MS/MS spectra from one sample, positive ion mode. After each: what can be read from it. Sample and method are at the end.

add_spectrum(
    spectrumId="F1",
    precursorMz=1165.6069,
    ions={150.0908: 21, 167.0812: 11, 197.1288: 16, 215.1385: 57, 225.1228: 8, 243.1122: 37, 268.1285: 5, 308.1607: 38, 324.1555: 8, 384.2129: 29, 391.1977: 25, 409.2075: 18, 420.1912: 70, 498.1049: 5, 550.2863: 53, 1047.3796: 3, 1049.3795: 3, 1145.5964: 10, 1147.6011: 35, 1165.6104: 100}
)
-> Mass differences fit HF to 1145.5964. Fragments with one fitting formula: 167.0812 C8H11N2O2+. Retention 9.9 min.

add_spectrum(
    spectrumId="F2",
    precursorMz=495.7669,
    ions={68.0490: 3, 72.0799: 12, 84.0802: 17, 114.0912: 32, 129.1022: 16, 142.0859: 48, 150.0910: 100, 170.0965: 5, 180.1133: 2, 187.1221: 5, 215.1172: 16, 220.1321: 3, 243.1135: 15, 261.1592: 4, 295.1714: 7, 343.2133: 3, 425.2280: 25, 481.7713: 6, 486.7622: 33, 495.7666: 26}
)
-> Fragments with one fitting formula: 150.0910 C9H12NO+, 129.1022 C6H13N2O+, 114.0912 C6H12NO+, 84.0802 C5H10N+, 72.0799 C4H10N+. Commonly read as 84.0802 (lysine or pipecolate immonium), though other structures fit. Retention 9.9 min.

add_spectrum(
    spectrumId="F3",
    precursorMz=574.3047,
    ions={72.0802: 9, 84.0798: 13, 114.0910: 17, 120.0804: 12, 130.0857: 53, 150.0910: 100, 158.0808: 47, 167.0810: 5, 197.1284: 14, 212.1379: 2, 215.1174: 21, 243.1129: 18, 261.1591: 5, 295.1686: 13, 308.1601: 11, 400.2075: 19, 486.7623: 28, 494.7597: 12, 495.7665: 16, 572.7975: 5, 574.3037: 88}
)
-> Fragments with one fitting formula: 158.0808 C7H12NO3+, 120.0804 C8H10N+, 84.0798 C5H10N+, 72.0802 C4H10N+. Retention 9.9 min.

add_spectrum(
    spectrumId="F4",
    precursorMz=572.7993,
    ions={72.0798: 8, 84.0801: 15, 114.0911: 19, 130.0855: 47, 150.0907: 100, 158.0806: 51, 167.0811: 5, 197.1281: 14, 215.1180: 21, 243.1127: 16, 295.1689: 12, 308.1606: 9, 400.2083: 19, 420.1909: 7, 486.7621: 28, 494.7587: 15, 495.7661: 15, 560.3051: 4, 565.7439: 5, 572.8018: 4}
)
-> Fragments with one fitting formula: 84.0801 C5H10N+, 72.0798 C4H10N+. Commonly read as 84.0801 (lysine or pipecolate immonium), though other structures fit. Retention 9.9 min.

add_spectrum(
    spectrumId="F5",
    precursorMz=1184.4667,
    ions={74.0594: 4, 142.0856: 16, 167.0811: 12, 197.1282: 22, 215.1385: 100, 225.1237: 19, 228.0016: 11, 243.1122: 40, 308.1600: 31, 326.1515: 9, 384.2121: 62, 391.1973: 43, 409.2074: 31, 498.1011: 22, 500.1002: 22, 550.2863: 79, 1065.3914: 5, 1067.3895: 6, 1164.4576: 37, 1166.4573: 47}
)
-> Mass differences fit H2O to 1166.4573, HF to 1164.4576. Retention 10.0 min.

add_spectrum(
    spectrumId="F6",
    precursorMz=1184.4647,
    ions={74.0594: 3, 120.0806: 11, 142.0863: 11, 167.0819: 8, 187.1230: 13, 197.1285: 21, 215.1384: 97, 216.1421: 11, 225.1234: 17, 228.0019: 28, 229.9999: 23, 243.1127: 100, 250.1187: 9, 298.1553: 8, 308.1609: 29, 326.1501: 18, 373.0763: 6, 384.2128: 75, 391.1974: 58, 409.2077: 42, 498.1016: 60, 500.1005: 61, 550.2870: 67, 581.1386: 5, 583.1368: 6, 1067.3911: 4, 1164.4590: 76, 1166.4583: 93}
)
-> Mass differences fit HF to 1164.4590. Fragments with one fitting formula: 142.0863 C7H12NO2+, 120.0806 C8H10N+. Retention 10.1 min.

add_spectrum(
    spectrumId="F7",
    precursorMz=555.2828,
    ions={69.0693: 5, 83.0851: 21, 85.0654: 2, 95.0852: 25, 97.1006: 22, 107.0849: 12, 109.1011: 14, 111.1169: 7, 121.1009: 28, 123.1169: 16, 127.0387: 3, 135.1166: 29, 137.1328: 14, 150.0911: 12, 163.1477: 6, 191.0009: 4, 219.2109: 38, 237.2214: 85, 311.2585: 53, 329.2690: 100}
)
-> C25H47O11S+; most likely C25H46O11S as [M+H]+. No structure assigned. Likely class: Glycerolipids. Retention 10.1 min.
Annotated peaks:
- 69.0693: C5H9+
- 83.0851: C6H11+
- 95.0852: C7H11+
- 97.1006: C7H13+
- 107.0849: C8H11+
- 109.1011: C8H13+
- 111.1169: C8H15+
- 121.1009: C9H13+
- 123.1169: C9H15+
- 135.1166: C10H15+
- 137.1328: C10H17+
- 163.1477: C12H19+
- 219.2109: C16H27+
- 237.2214: C16H29O+
- 311.2585: C19H35O3+
- 329.2690: C19H37O4+

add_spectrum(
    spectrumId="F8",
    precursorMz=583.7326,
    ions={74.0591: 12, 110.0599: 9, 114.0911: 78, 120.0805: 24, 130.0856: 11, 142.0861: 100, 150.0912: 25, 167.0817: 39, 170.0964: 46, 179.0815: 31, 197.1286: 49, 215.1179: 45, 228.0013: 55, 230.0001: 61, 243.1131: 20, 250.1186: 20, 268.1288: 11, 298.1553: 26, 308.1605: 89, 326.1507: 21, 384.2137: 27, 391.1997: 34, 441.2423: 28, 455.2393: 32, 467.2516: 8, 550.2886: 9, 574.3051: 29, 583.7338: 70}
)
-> Fragments with one fitting formula: 170.0964 C12H12N+, 150.0912 C9H12NO+, 142.0861 C7H12NO2+, 120.0805 C8H10N+, 114.0911 C6H12NO+, 110.0599 C6H8NO+, 74.0591 C3H8NO+. Commonly read as 120.0805 (phenylalanine immonium), though other structures fit. Retention 10.1 min.

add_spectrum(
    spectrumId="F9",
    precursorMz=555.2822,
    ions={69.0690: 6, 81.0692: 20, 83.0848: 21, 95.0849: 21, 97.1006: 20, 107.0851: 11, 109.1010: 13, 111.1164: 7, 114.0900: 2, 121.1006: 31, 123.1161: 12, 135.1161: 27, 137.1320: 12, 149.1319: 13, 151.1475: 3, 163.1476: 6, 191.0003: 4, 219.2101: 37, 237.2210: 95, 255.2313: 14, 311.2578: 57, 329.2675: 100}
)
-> C25H47O11S+; most likely C25H46O11S as [M+H]+. No structure assigned. Likely class: Glycerolipids. Retention 10.1 min.
Annotated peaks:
- 69.0690: C5H9+
- 81.0692: C6H9+
- 83.0848: C6H11+
- 95.0849: C7H11+
- 97.1006: C7H13+
- 107.0851: C8H11+
- 109.1010: C8H13+
- 111.1164: C8H15+
- 121.1006: C9H13+
- 123.1161: C9H15+
- 135.1161: C10H15+
- 137.1320: C10H17+
- 149.1319: C11H17+
- 163.1476: C12H19+
- 191.0003: C6H7O5S+
- 219.2101: C16H27+
- 237.2210: C16H29O+
- 255.2313: C16H31O2+
- 311.2578: C19H35O3+
- 329.2675: C19H37O4+

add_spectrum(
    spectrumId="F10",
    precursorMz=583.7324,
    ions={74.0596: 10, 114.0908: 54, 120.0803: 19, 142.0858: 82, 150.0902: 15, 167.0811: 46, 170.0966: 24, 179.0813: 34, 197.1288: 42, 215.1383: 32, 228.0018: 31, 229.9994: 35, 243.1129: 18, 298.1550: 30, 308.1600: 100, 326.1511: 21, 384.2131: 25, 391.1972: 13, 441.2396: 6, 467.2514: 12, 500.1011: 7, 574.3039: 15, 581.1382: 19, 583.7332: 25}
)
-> Fragments with one fitting formula: 170.0966 C12H12N+, 120.0803 C8H10N+, 74.0596 C3H8NO+. Commonly read as 120.0803 (phenylalanine immonium), though other structures fit. Retention 10.1 min.

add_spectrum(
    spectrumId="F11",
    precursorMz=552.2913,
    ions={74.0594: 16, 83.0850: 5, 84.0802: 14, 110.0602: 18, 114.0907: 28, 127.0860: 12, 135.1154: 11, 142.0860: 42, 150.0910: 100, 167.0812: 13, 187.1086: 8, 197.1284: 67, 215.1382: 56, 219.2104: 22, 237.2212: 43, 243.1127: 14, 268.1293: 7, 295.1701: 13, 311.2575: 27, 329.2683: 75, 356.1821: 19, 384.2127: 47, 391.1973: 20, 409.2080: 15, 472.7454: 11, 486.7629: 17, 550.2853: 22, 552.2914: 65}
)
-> Fragments with one fitting formula: 167.0812 C8H11N2O2+, 150.0910 C9H12NO+, 142.0860 C7H12NO2+, 110.0602 C6H8NO+, 84.0802 C5H10N+, 74.0594 C3H8NO+. Retention 10.1 min.

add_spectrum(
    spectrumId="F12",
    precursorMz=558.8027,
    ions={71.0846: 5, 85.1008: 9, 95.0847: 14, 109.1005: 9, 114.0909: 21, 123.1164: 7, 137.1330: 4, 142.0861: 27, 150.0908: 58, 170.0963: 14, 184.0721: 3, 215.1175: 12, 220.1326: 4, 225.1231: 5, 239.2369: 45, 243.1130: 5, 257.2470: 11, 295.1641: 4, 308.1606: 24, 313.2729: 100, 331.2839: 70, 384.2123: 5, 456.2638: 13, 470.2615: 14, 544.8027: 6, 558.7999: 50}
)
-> Fragments with one fitting formula: 170.0963 C12H12N+, 142.0861 C7H12NO2+, 123.1164 C9H15+, 109.1005 C8H13+, 95.0847 C7H11+, 85.1008 C6H13+, 71.0846 C5H11+. Retention 10.3 min.

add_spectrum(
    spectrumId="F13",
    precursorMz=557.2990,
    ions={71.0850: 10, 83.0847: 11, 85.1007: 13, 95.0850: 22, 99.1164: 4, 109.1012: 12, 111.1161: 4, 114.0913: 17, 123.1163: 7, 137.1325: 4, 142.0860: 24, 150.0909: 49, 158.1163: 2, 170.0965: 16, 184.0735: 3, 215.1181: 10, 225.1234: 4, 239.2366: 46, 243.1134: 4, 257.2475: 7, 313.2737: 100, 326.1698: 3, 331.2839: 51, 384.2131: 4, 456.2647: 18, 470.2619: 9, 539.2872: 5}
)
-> A weak lead: SQMG 16:0, C25H48O11S, [M+H]+. Retention 10.3 min.
Annotated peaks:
- 71.0850: C5H11+
- 83.0847: C6H11+
- 85.1007: C6H13+
- 95.0850: C7H11+
- 109.1012: C8H13+
- 111.1161: C8H15+
- 123.1163: C9H15+
- 239.2366: C16H31O+
- 257.2475: C16H33O2+
- 313.2737: C19H37O3+
- 331.2839: C19H39O4+
- 539.2872: C25H47O10S+

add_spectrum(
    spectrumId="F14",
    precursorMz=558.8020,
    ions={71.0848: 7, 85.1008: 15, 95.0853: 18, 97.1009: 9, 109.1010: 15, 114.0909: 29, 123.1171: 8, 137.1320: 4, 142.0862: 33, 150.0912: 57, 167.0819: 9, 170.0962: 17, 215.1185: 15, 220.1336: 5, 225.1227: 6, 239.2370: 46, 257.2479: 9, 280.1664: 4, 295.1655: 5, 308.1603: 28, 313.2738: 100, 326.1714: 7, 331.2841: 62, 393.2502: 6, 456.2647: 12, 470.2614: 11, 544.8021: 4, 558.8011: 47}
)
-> Fragments with one fitting formula: 170.0962 C12H12N+, 150.0912 C9H12NO+, 142.0862 C7H12NO2+, 123.1171 C9H15+, 109.1010 C8H13+, 97.1009 C7H13+, 95.0853 C7H11+, 85.1008 C6H13+, 71.0848 C5H11+. Retention 10.3 min.

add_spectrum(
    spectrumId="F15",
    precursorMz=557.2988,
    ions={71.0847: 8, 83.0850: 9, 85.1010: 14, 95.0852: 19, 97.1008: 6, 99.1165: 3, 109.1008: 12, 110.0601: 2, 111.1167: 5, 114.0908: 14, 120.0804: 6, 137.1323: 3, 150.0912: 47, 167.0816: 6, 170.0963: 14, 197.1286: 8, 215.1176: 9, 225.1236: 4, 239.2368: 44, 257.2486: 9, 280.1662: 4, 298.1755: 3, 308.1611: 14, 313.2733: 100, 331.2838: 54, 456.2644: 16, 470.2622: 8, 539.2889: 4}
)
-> A weak lead: SQMG 16:0, C25H48O11S, [M+H]+. Retention 10.3 min.
Annotated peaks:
- 71.0847: C5H11+
- 83.0850: C6H11+
- 85.1010: C6H13+
- 95.0852: C7H11+
- 97.1008: C7H13+
- 109.1008: C8H13+
- 111.1167: C8H15+
- 239.2368: C16H31O+
- 313.2733: C19H37O3+
- 331.2838: C19H39O4+

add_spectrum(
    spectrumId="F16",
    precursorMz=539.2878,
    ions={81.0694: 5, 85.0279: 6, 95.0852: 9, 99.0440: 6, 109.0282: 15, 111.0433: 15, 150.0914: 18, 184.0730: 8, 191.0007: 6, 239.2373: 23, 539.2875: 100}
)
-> Fragments with one fitting formula: 150.0914 C9H12NO+, 109.0282 C6H5O2+, 99.0440 C5H7O2+, 95.0852 C7H11+, 85.0279 C4H5O2+, 81.0694 C6H9+. Retention 10.3 min.

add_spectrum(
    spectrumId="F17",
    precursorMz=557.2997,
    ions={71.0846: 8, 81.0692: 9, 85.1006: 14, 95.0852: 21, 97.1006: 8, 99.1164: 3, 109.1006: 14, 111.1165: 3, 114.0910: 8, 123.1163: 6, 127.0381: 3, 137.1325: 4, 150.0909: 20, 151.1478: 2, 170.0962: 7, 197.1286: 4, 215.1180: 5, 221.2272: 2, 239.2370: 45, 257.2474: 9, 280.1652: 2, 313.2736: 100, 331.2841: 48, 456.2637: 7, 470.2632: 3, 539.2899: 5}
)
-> A weak lead: SQMG 16:0, C25H48O11S, [M+H]+. Retention 10.3 min.
Annotated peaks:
- 71.0846: C5H11+
- 81.0692: C6H9+
- 85.1006: C6H13+
- 95.0852: C7H11+
- 97.1006: C7H13+
- 109.1006: C8H13+
- 123.1163: C9H15+
- 137.1325: C10H17+
- 239.2370: C16H31O+
- 257.2474: C16H33O2+
- 313.2736: C19H37O3+
- 331.2841: C19H39O4+
- 539.2899: C25H47O10S+

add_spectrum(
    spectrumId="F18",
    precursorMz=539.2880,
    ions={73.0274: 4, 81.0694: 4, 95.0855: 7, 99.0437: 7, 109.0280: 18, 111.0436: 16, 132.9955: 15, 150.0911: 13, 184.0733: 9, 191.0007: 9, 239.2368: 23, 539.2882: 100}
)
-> Fragments with one fitting formula: 150.0911 C9H12NO+, 95.0855 C7H11+, 81.0694 C6H9+, 73.0274 C3H5O2+. Retention 10.3 min.

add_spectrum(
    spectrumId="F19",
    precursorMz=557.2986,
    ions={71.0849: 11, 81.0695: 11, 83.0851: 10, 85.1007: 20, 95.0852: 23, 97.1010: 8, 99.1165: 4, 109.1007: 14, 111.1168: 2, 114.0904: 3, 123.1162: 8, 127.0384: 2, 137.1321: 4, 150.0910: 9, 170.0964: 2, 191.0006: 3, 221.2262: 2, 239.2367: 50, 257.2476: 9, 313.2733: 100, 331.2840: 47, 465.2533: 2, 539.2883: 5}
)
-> A weak lead: SQMG 16:0, C25H48O11S, [M+H]+. Retention 10.3 min.
Annotated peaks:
- 71.0849: C5H11+
- 81.0695: C6H9+
- 83.0851: C6H11+
- 85.1007: C6H13+
- 95.0852: C7H11+
- 97.1010: C7H13+
- 109.1007: C8H13+
- 123.1162: C9H15+
- 239.2367: C16H31O+
- 257.2476: C16H33O2+
- 313.2733: C19H37O3+
- 331.2840: C19H39O4+
- 539.2883: C25H47O10S+

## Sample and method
Organism: Dichothrix
MS platform: impact II
Preparation in this study: Organic extracts (MeOH; BuOH and EtOAc fractions of Dichothrix) analyzed by LC-MS/MS on a Bruker impact II.
Run details: extract: butanol
Data set: Sea Urchin Feeding studies
